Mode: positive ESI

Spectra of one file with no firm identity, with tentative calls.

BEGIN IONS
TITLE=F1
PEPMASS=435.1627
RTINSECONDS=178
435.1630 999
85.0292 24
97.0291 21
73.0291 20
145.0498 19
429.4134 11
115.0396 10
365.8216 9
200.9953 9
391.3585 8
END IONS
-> Tentative composition C20H28NaO9+. This ion alone may not settle the call. (p = 0.72).
Peak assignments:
435.1630 precursor
145.0498 C6H9O4+
115.0396 C5H7O3+
97.0291 C5H5O2+
85.0292 C4H5O2+
73.0291 C3H5O2+

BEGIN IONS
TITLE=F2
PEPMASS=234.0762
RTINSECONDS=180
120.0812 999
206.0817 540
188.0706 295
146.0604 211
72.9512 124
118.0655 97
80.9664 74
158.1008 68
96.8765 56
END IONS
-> Tentatively n-carboxyacetyl-d-phenylalanine, O=C(O)CC(=O)NC(Cc1ccccc1)C(=O)O (C12H13NO5, [M+H-H2O]+). Class: Carboxylic acids and derivatives. (p = 0.52).
Peak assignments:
206.0817 C11H12NO3+
188.0706 C11H10NO2+
146.0604 C9H8NO+
120.0812 C8H10N+
118.0655 C8H8N+
Chance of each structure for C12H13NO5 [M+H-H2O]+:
0.52 n-carboxyacetyl-d-phenylalanine, O=C(O)CC(=O)NC(Cc1ccccc1)C(=O)O
0.48 none of these

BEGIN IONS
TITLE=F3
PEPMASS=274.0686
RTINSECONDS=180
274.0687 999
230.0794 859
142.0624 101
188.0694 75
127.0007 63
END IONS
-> Likely n-carboxyacetyl-d-phenylalanine, O=C(O)CC(=O)NC(Cc1ccccc1)C(=O)O (C12H13NO5, [M+Na]+). Class: Carboxylic acids and derivatives. (p = 0.77).
Peak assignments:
274.0687 precursor
230.0794 C11H13NNaO3+
188.0694 C9H11NNaO2+
142.0624 C8H9NNa+
127.0007 C3H4NaO4+
Chance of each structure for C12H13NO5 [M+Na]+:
0.77 n-carboxyacetyl-d-phenylalanine, O=C(O)CC(=O)NC(Cc1ccccc1)C(=O)O
0.23 none of these

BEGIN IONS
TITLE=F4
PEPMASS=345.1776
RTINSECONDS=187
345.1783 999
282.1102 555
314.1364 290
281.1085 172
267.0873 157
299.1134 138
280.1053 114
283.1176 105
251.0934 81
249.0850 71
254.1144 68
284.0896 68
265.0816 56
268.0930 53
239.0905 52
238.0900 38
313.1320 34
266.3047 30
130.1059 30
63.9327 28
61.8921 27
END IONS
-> Neutral losses: CH5N to 314.1364, C3H9NO2 to 254.1144.

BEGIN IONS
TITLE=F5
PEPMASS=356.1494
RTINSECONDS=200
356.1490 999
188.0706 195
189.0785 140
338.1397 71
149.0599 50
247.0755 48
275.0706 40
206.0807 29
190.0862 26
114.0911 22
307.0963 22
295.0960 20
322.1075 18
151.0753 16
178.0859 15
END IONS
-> [M+H]+ of C20H21NO5; a weak lead is Hunnemanine, COc1ccc2c(c1O)CN(C)CCc1cc3c(cc1C(=O)C2)OCO3 or something close to it. Class: Amaryllidaceae alkaloids. (p = 0.51).
Peak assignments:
356.1490 precursor
338.1397 C20H20NO4+
322.1075 C19H16NO4+
307.0963 C19H15O4+
275.0706 C18H11O3+
247.0755 C17H11O2+
206.0807 C11H12NO3+
190.0862 C11H12NO2+
189.0785 C11H11NO2+•
188.0706 C11H10NO2+
178.0859 C10H12NO2+
151.0753 C9H11O2+
149.0599 C9H9O2+
114.0911 C6H12NO+
Chance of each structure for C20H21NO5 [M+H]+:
0.15 Hunnemanine, COc1ccc2c(c1O)CN(C)CCc1cc3c(cc1C(=O)C2)OCO3
0.06 COc1c(O)ccc2c1CC(=O)c1cc3c(cc1CCN(C)C2)OCO3
0.04 COc1c(O)ccc2c1CN(C)CCc1cc3c(cc1C(=O)C2)OCO3
0.75 none of these

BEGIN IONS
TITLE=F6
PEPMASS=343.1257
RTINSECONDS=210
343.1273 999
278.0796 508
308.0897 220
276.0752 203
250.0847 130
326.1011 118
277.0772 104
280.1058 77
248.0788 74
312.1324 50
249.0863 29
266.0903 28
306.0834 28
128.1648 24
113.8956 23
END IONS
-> Ranked ion formulas (unconfirmed): C16H20N2NaO5+ (66% of fragment height). Neutral losses: H2O + NH3 to 308.0897.

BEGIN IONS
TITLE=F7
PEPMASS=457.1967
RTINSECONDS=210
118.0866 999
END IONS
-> Ranked ion formulas (unconfirmed): C24H29N2O7+ (65% of fragment height). Small ions: 118.0866 C5H12NO2+.

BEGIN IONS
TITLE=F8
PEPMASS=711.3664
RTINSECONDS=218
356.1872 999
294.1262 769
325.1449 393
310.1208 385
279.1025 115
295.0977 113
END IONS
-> The ion at 356.1872 would be the monomer if this is a proton-bound dimer. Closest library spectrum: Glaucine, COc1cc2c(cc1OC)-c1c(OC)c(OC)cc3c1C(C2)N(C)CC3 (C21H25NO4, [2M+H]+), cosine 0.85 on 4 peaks; too weak to name it.

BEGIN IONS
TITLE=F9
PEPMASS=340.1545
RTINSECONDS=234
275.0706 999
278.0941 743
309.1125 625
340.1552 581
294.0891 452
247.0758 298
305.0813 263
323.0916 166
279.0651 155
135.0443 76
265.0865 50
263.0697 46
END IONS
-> Composition C20H22NO4+; not identified further. (p = 0.99).
Peak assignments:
340.1552 precursor
309.1125 C19H17O4+
294.0891 C18H14O4+•
278.0941 C18H14O3+•
265.0865 C17H13O3+
247.0758 C17H11O2+
135.0443 C8H7O2+

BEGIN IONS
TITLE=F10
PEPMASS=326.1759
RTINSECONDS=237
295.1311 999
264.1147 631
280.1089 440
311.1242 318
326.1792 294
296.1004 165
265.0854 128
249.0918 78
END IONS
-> Composition C20H24NO3+; not identified further.

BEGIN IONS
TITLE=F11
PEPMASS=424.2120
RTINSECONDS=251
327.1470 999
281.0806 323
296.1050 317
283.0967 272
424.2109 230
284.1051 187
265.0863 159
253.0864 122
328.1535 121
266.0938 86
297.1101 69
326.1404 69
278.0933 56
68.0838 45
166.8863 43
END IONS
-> Tentative composition C25H30NO5+. (p = 0.66).
Peak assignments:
424.2109 precursor
327.1470 C19H21NO4+•
296.1050 C18H16O4+•
284.1051 C17H16O4+•
283.0967 C17H15O4+
281.0806 C17H13O4+
265.0863 C17H13O3+
253.0864 C16H13O3+

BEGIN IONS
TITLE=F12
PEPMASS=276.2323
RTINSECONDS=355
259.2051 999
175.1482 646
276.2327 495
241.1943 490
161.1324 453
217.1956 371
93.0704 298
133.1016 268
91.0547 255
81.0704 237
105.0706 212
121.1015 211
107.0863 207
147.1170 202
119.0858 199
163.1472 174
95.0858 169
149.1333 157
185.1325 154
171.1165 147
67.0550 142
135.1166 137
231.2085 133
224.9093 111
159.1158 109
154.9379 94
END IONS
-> Composition C18H30NO+; not identified further. (p = 0.98).
Peak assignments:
276.2327 precursor
217.1956 C16H25+
175.1482 C13H19+
161.1324 C12H17+
149.1333 C11H17+
147.1170 C11H15+
135.1166 C10H15+
133.1016 C10H13+
121.1015 C9H13+
119.0858 C9H11+
107.0863 C8H11+
105.0706 C8H9+
95.0858 C7H11+
93.0704 C7H9+
91.0547 C7H7+
81.0704 C6H9+
67.0550 C5H7+

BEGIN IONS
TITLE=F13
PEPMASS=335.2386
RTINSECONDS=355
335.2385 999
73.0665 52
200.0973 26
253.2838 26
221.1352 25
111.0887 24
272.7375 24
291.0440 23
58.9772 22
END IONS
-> Tentative composition C18H33NNaO3+. What was isolated is the M+1 isotope of that ion.

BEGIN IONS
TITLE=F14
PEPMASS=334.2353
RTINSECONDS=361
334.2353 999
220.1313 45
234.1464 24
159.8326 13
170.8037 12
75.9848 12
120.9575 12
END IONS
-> Tentative composition C18H33NNaO3+. (p = 0.72).
Peak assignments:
334.2353 precursor
234.1464 C12H21NNaO2+
220.1313 C11H19NNaO2+

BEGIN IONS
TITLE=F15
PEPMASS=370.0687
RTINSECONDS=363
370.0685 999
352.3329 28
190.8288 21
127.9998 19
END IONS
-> Composition C20H13NNaO5+; not identified further. This ion alone may not settle the call.
